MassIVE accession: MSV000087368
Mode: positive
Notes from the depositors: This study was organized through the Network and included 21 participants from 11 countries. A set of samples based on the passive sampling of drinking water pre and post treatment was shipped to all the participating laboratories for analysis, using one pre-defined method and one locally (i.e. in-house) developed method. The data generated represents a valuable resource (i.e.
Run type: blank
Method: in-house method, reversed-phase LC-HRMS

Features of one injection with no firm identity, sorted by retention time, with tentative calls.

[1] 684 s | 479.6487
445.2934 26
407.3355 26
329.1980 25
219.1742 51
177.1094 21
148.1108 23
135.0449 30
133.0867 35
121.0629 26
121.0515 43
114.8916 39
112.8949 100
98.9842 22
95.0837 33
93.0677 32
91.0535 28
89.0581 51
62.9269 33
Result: Formula: undetermined. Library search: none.

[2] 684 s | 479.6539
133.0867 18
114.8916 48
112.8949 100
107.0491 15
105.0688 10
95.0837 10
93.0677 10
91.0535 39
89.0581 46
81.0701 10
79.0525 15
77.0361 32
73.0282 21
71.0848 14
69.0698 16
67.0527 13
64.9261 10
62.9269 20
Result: Low-mass fragments fit 107.0491 C7H7O+, 81.0701 C6H9+, 73.0282 C3H5O2+, 69.0698 C5H9+. Formula: undetermined. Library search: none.

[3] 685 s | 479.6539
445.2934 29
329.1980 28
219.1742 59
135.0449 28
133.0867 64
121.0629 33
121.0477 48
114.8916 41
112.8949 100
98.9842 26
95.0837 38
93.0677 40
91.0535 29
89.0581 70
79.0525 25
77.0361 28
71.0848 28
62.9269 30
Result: Formula: undetermined. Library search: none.
